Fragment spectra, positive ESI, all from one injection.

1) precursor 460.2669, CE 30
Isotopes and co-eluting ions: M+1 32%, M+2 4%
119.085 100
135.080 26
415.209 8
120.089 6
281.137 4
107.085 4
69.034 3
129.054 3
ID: Formula candidates: C26H38NO6+ (score 0.89, explains 78%). If C26H38NO6+: peaks explained: 281.137 C15H21O5+, 135.080 C9H11O+, 119.085 C9H11+. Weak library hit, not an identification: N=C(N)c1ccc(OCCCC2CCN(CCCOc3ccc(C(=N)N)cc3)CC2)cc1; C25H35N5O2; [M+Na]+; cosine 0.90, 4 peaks. Elutes at 11.7 min.

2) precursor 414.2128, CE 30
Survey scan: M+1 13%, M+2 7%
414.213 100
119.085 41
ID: Tentatively CC(C)(C)C(=O)Nc1cc(NC(=O)C(C)(C)C)cc(NC(=O)C(C)(C)C)c1 (C21H33N3O3, [M+K]+). This ion alone may not settle the call. Elutes at 11.6 min.
Peaks:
- 119.085 = C9H11+
- 414.213 = precursor

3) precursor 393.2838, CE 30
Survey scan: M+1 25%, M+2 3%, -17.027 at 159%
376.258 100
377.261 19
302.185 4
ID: Tentatively CC(C)(C)C(=O)Nc1cc(NC(=O)C(C)(C)C)cc(NC(=O)C(C)(C)C)c1 (C21H33N3O3, [M+NH4]+). Elutes at 11.6 min.
Structure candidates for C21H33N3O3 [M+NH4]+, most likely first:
- CC(C)(C)C(=O)Nc1cc(NC(=O)C(C)(C)C)cc(NC(=O)C(C)(C)C)c1 66%
- N-[3,5-bis(2-methylbutanoylamino)phenyl]-2-methylbutanamide, CCC(C)C(=O)Nc1cc(NC(=O)C(C)CC)cc(NC(=O)C(C)CC)c1 5%
- other 29%
Peaks:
- 376.258 = C21H34N3O3+

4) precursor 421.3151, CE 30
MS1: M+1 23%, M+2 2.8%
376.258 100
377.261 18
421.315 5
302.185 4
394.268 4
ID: Formula candidates: C23H41N4O3+ (score 0.44, explains 45%). Elutes at 11.6 min.

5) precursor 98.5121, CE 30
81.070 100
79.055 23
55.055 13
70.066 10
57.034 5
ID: No confident match or formula. The spectrum may be mixed. Elutes at 11.6 min.

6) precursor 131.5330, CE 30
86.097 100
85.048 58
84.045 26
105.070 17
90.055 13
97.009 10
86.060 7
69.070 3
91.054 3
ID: Not annotated. Elutes at 11.4 min.

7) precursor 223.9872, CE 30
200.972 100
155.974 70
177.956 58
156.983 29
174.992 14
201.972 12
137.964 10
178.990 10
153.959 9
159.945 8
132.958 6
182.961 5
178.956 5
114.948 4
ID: Likely inorganic or metal-containing ion. Elutes at 12.1 min.

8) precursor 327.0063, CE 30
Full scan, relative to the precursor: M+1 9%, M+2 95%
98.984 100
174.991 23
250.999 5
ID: Ion formula probably C9H19Cl3O4P+. Elutes at 11.5 min.

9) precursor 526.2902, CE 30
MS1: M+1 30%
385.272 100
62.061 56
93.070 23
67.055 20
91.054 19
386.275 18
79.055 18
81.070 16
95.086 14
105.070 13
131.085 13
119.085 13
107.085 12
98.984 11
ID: The ion is C27H45NO7P+. Elutes at 11.9 min.
Peaks:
- 62.061 = C2H8NO+
- 67.055 = C5H7+
- 79.055 = C6H7+
- 81.070 = C6H9+
- 91.054 = C7H7+
- 93.070 = C7H9+
- 95.086 = C7H11+
- 98.984 = H4O4P+
- 105.070 = C8H9+
- 107.085 = C8H11+
- 119.085 = C9H11+
- 131.085 = C10H11+

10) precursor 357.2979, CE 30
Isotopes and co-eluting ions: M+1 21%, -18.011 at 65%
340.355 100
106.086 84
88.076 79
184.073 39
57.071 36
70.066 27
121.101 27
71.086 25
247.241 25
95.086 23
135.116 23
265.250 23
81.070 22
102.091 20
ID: By mass alone: 135.116 C10H15+, 121.101 C9H13+, 106.086 C4H12NO2+, 102.091 C5H12NO+, 95.086 C7H11+, 88.076 C4H10NO+, 81.070 C6H9+, 71.086 C5H11+, 70.066 C4H8N+. Often a marker: 70.066 (proline immonium); isomers are possible. Elutes at 11.4 min.

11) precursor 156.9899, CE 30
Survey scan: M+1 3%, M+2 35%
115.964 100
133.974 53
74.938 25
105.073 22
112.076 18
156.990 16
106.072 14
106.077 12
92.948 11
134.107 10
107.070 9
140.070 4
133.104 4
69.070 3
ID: Likely inorganic or metal-containing ion. A better scan would help confirm this. Elutes at 11.5 min.

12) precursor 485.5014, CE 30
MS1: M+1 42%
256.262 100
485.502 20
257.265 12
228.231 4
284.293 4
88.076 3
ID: Formula candidates: C30H65N2O2+ (score 0.88, explains 75%). Top candidate: [M+H]+ of C30H64N2O2. If C30H65N2O2+: main product ions: 256.262 C16H34NO+, 228.231 C14H30NO+. Elutes at 11.9 min.

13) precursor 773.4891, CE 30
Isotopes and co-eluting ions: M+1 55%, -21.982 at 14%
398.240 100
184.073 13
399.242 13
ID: Tentatively CC(C)(C)C(=O)Nc1cc(NC(=O)C(C)(C)C)cc(NC(=O)C(C)(C)C)c1 (C21H33N3O3, [2M+Na]+). This ion alone may not settle the call. Elutes at 11.6 min.
Peaks:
- 184.073 = C10H11NNaO+

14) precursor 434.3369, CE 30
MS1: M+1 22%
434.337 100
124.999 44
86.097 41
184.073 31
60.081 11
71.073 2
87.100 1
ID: Likely formula C23H48NO4P ([M+H]+, ion C23H49NO4P+). Elutes at 11.8 min.
Structure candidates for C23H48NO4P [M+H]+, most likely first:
- oleylphosphocholine, CCCCCCCCC=CCCCCCCCCOP(=O)([O-])OCC[N+](C)(C)C 30%
- other 70%
Peaks:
- 60.081 = C3H10N+
- 86.097 = C5H12N+
- 124.999 = C2H6O4P+
- 184.073 = C5H15NO4P+
- 434.337 = precursor

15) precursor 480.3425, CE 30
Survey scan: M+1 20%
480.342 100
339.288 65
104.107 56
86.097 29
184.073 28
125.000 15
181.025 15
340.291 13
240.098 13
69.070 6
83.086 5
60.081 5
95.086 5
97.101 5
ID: The ion is C24H51NO6P+. Elutes at 11.9 min.
Peaks:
- 60.081 = C3H10N+
- 69.070 = C5H9+
- 83.086 = C6H11+
- 86.097 = C5H12N+
- 95.086 = C7H11+
- 97.101 = C7H13+
- 104.107 = C5H14NO+
- 125.000 = C2H6O4P+
- 181.025 = C5H10O5P+
- 184.073 = C5H15NO4P+
- 240.098 = C8H19NO5P+
- 480.342 = precursor

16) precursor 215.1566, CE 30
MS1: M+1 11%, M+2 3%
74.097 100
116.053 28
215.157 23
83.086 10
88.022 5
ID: Likely 3-cyclohexyl-1,1-diethylthiourea, CCN(CC)C(=S)NC1CCCCC1 (C11H22N2S, [M+H]+). Likely class: Thioureas. Elutes at 11.7 min.
Structure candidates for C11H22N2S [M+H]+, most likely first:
- 3-cyclohexyl-1,1-diethylthiourea, CCN(CC)C(=S)NC1CCCCC1 77%
- other 23%
Peaks:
- 74.097 = C4H12N+ (*N(CC)CC)
- 83.086 = C6H11+ (*C1CCCCC1)
- 88.022 = C3H6NS+
- 116.053 = C5H10NS+ (*C(=S)N(CC)CC)
- 215.157 = precursor

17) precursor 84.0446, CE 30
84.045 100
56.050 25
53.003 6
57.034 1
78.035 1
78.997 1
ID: Mass differences fit CO to 56.050. The spectrum may be mixed. Elutes at 11.7 min.

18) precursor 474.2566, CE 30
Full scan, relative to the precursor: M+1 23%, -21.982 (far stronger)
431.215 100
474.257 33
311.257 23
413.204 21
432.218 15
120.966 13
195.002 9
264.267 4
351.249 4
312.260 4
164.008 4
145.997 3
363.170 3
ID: Tentatively the lipid LPE 16:1 (C21H42NO7P, [M+Na]+). Elutes at 11.8 min.
Peaks:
- 195.002 = C3H9NaO6P+
- 264.267 = C18H34N+
- 311.257 = C19H35O3+
- 431.215 = C19H37NaO7P+
- 474.257 = precursor

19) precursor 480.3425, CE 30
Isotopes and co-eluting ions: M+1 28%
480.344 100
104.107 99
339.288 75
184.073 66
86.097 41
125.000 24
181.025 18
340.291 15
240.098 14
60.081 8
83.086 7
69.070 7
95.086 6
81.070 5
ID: Likely formula C24H50NO6P ([M+H]+, ion C24H51NO6P+). Elutes at 11.5 min.
Peaks:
- 60.081 = C3H10N+
- 69.070 = C5H9+
- 81.070 = C6H9+
- 83.086 = C6H11+
- 86.097 = C5H12N+
- 95.086 = C7H11+
- 104.107 = C5H14NO+
- 125.000 = C2H6O4P+
- 181.025 = C5H10O5P+
- 184.073 = C5H15NO4P+
- 240.098 = C8H19NO5P+
- 339.288 = C21H39O3+
- 480.344 = precursor

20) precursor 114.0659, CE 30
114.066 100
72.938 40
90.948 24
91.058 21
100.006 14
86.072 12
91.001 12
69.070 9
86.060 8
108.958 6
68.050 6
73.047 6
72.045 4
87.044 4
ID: The ion is C4H8N3O+. A better scan would help confirm this. The spectrum may be mixed. Elutes at 11.3 min.

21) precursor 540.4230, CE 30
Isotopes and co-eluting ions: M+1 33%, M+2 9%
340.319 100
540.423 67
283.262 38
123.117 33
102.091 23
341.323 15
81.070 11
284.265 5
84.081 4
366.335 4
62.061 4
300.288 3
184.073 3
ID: Likely formula C31H57NO6 ([M+H]+, ion C31H58NO6+). Elutes at 11.7 min.
Structure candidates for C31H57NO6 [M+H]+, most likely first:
- CCCCCCCCCCCCCCCC(=O)OCCN1C(C)(C)CC(OC(=O)CCC(=O)O)CC1(C)C (in silico) 23%
- other 77%
Peaks:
- 81.070 = C6H9+
- 84.081 = C5H10N+
- 102.091 = C5H12NO+
- 123.117 = C9H15+
- 340.319 = C21H42NO2+
- 540.423 = precursor

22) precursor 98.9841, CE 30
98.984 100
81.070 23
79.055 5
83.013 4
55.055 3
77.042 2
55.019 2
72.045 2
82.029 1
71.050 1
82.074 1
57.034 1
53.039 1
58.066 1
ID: The ion is H4O4P+. May be an in-source fragment. The spectrum may be mixed. Elutes at 11.5 min.

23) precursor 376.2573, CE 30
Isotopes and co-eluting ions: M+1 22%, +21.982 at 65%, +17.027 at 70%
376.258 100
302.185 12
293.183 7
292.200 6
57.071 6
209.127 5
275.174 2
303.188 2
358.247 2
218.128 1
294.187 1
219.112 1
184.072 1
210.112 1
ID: The ion is C21H34N3O3+. Elutes at 11.6 min.

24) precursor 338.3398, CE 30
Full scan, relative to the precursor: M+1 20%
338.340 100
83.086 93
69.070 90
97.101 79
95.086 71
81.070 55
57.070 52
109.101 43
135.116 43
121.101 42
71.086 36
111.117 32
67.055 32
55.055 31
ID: Likely formula C22H43NO ([M+H]+, ion C22H44NO+). Elutes at 11.6 min.
Peaks:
- 55.055 = C4H7+
- 57.070 = C4H9+
- 67.055 = C5H7+
- 69.070 = C5H9+
- 71.086 = C5H11+
- 81.070 = C6H9+
- 83.086 = C6H11+
- 95.086 = C7H11+
- 97.101 = C7H13+
- 109.101 = C8H13+
- 111.117 = C8H15+
- 121.101 = C9H13+
- 135.116 = C10H15+
- 338.340 = precursor

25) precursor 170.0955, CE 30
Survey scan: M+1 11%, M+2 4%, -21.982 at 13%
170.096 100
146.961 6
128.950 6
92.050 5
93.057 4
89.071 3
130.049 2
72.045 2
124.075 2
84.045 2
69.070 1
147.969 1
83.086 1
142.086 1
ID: The ion is C12H12N+. Elutes at 12.0 min.

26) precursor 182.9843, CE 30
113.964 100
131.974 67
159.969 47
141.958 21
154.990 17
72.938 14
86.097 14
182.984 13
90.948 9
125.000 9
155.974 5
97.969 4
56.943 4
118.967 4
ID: Likely inorganic or metal-containing ion. Elutes at 12.1 min.

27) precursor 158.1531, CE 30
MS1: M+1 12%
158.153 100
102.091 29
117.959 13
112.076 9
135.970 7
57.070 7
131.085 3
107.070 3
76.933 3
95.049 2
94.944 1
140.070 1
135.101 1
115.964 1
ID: Likely formula C9H19NO ([M+H]+, ion C9H20NO+). Elutes at 11.3 min.

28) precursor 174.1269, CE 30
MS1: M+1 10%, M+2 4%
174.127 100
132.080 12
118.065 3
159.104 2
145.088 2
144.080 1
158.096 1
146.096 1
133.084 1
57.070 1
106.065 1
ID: Likely 2,2,4-Trimethyl-1,2-dihydroquinoline, CC1=CC(C)(C)Nc2ccccc21 (C12H15N, [M+H]+). Elutes at 12.1 min.
Structure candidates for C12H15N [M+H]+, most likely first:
- 2,2,4-Trimethyl-1,2-dihydroquinoline, CC1=CC(C)(C)Nc2ccccc21 87%
- other 13%
Peaks:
- 57.070 = C4H9+
- 106.065 = C7H8N+
- 118.065 = C8H8N+
- 132.080 = C9H10N+
- 144.080 = C10H10N+
- 145.088 = C10H11N+•
- 146.096 = C10H12N+
- 158.096 = C11H12N+
- 159.104 = C11H13N+•
- 174.127 = precursor

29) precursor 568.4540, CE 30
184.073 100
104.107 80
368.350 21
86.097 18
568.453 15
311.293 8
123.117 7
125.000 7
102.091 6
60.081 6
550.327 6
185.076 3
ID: By mass alone: 123.117 C9H15+, 104.107 C5H14NO+, 102.091 C5H12NO+, 86.097 C5H12N+. Often a marker: 104.107 (choline); isomers are possible. The spectrum may be mixed. Elutes at 12.0 min.

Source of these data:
Organism: Homo sapiens
Strain: RKO
Treatment: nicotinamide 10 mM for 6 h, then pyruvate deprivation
Material: colorectal cancer cells
Genotype: SIRT3 knockdown (shSIRT3)
Time: 72 h pyruvate deprivation
Method: positive mode, HSS T3 reversed phase
Dataset: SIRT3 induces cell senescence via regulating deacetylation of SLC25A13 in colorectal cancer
